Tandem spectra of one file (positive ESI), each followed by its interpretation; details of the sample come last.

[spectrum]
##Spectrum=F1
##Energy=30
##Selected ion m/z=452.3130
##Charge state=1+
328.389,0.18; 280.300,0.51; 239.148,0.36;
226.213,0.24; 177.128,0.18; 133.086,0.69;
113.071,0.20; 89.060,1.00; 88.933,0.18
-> Best ion formula, uncertain: C22H47NO6P+. Observed at 108 s.
Peaks: m/z 177.128 C12H17O+ | m/z 280.300 C19H38N+

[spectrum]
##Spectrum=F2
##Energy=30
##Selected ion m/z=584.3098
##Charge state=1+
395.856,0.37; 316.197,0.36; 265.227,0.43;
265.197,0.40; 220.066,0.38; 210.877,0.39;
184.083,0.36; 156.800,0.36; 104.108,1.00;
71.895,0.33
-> Composition C28H52KNO7P+; not identified further. Another ion of the same compound would help confirm this. Observed at 84 s.

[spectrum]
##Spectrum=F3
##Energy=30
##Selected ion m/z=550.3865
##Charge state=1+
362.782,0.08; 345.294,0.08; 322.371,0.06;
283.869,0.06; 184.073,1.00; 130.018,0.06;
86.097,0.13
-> C28H57NO7P+; most likely C28H56NO7P as [M+H]+. No structure assigned. Likely class: Glycerophospholipids. Observed at 105 s.
Peaks: m/z 86.097 C5H12N+ | m/z 184.073 C5H15NO4P+

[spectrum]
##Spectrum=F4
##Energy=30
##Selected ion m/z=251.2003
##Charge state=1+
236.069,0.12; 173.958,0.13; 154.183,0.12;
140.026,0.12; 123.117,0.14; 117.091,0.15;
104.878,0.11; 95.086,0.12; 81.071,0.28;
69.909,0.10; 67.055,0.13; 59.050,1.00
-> Best ion formula, uncertain: C16H27O2+. The spectrum may be mixed. Observed at 109 s.
Peaks: m/z 59.050 C3H7O+ | m/z 67.055 C5H7+ | m/z 81.071 C6H9+ | m/z 95.086 C7H11+ | m/z 117.091 C6H13O2+ | m/z 123.117 C9H15+
Possible structures for C16H26O2 [M+H]+ (probability): (4,4,8-trimethyl-2-tricyclo[6.3.1.01,5]dodecanyl) formate, CC12CCCC3(C1)C(OC=O)CC(C)(C)C3CC2 13% | Methyl isodrimeninol, COC1OCC2=CCC3C(C)(C)CCCC3(C)C21 5% | not listed 82%

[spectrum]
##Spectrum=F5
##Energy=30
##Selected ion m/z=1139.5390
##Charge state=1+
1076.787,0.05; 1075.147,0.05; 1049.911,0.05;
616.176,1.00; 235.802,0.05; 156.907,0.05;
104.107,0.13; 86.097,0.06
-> No formula scored well. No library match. Observed at 106 s.

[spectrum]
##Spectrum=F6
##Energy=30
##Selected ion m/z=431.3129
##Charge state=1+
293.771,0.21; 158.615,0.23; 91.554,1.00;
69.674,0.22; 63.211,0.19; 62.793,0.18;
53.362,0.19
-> Composition C25H44NaO4+; not identified further. Another ion of the same compound would help confirm this. Some main peaks are unassigned, so the spectrum may be mixed. Observed at 93 s.

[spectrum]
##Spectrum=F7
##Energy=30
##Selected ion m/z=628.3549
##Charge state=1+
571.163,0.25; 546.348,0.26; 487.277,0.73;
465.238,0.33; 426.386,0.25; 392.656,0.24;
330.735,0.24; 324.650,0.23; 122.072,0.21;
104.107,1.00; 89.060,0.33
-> No formula scored well. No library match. Observed at 106 s.

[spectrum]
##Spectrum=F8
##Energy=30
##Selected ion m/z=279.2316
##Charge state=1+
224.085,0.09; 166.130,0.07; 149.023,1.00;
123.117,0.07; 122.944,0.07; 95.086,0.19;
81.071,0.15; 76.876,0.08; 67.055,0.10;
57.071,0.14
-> Composition C18H31O2+; not identified further. Some main peaks are unassigned, so the spectrum may be mixed. The spectrum may be mixed. Observed at 114 s.

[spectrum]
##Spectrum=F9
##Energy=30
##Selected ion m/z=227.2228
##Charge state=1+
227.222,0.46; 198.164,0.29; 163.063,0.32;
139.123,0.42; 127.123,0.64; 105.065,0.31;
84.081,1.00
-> C12H27N4+; most likely C12H26N4 as [M+H]+. No structure assigned. Observed at 107 s.
Peaks: m/z 84.081 C5H10N+ | m/z 127.123 C7H15N2+ | m/z 139.123 C8H15N2+ (loss of C4H12N2) | m/z 227.222 precursor
Possible structures for C12H26N4 [M+H]+ (probability): 1,4,8,11-tetrazabicyclo[6.6.2]hexadecane, C1CNCCN2CCCNCCN(C1)CC2 7% | 1,5,9,13-tetrazacyclohexadec-13-ene, C1=NCCCNCCCNCCCNCC1 4% | 1,5,8,12-tetrazabicyclo[10.2.2]hexadecane, C1CNCCNCCCN2CCN(C1)CC2 4% | not listed 85%

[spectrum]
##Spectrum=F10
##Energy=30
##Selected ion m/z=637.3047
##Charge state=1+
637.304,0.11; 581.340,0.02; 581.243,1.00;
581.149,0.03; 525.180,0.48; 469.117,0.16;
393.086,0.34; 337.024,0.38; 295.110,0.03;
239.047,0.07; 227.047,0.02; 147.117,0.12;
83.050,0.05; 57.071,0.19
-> Tentatively CC(C)(C)c1ccc(OP2(=O)OCC3(CO2)COP(=O)(Oc2ccc(C(C)(C)C)cc2C(C)(C)C)OC3)c(C(C)(C)C)c1 (C33H50O8P2, [M+H]+). Likely class: Organic phosphoric acids and derivatives. Observed at 112 s.
Peaks: m/z 57.071 C4H9+ | m/z 83.050 C5H7O+ | m/z 147.117 C11H15+ | m/z 239.047 C4H17O7P2+ | m/z 337.024 C11H15O8P2+ | m/z 393.086 C15H23O8P2+ | m/z 525.180 C25H35O8P2+ | m/z 581.243 C29H43O8P2+ (loss of C4H8) | m/z 637.304 precursor
Possible structures for C33H50O8P2 [M+H]+ (probability): CC(C)(C)c1ccc(OP2(=O)OCC3(CO2)COP(=O)(Oc2ccc(C(C)(C)C)cc2C(C)(C)C)OC3)c(C(C)(C)C)c1 65% | not listed 35%

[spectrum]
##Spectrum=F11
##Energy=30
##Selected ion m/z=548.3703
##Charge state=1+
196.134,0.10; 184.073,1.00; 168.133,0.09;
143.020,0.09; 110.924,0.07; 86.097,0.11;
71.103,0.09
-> Tentatively the lipid LPC 20:2 or its isomer PC O-20:2 (C28H54NO7P, [M+H]+). Observed at 92 s.
Peaks: m/z 86.097 C5H12N+ | m/z 184.073 C5H15NO4P+ | m/z 196.134 C11H18NO2+

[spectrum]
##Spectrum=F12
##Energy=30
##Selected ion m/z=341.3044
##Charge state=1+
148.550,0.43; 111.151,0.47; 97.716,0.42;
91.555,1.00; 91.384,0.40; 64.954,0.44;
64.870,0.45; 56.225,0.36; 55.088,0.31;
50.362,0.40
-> Composition C21H41O3+; not identified further. This scan alone may not settle the call. Some main peaks are unassigned, so the spectrum may be mixed. Observed at 84 s.

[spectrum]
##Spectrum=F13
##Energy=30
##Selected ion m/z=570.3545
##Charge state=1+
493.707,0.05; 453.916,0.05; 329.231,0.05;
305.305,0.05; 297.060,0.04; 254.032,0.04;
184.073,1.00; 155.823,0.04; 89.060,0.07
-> Likely the lipid LPC 22:5 (C30H53NO7P, [M]+). Observed at 76 s.
Peaks: m/z 184.073 C5H15NO4P+

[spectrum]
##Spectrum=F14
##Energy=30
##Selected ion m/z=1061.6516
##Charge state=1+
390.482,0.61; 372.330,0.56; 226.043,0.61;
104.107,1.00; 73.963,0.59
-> Composition C52H100N2NaO14P2+; not identified further. Another ion of the same compound would help confirm this. Some main peaks are unassigned, so the spectrum may be mixed. Observed at 76 s.

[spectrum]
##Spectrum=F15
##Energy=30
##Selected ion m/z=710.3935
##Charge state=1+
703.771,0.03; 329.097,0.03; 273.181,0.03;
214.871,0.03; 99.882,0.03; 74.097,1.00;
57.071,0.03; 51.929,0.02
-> Candidate ion formulas, none certain: C33H60NO15+ (score 0.49, explains 62%). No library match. Observed at 113 s.

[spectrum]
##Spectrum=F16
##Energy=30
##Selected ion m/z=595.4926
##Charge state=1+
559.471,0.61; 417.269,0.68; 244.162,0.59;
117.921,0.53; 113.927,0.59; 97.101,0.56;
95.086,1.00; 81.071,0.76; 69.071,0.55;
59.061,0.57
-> Best ion formula, uncertain: C36H67O6+. Observed at 113 s.

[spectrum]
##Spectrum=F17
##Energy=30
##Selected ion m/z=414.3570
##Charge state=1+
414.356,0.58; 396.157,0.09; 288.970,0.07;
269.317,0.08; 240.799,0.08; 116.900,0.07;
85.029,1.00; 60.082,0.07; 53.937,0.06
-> Candidate ion formulas, none certain: C24H48NO4+ (score 0.78, explains 44%). Under C24H48NO4+: assigned ions: 85.029 C4H5O2+, 60.082 C3H10N+. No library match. Observed at 88 s.

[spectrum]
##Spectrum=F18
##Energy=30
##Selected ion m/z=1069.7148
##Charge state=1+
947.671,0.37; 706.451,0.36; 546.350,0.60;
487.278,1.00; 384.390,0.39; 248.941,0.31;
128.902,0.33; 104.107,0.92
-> Composition C52H108N2NaO14P2+; not identified further. This scan alone may not settle the call. Observed at 107 s.
Peaks: m/z 104.107 C5H14NO+

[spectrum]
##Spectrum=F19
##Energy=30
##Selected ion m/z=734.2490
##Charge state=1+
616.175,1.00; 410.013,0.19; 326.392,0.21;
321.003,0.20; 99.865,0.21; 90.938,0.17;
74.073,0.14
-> Candidate ion formulas, none certain: C31H44NO19+ (score 0.27, explains 63%). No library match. Observed at 75 s.

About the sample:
Organism: Homo sapiens
Instrument: Thermo Q Exactive Orbitrap
Study design: Untargeted lipidomics of whole blood from patients with maple syrup urine disease (MSUD), MSUD patients after liver transplantation, and healthy controls. The study asks how blood lipid profiles differ between these groups.
Extract: methanol
Method: reversed-phase C18, positive mode
Material: whole blood
Clinical group: healthy control
Sample: chromatography: Reversed phase; Phenomenex Kinetex C18 (30 x 2.1mm,1.7um)
Project: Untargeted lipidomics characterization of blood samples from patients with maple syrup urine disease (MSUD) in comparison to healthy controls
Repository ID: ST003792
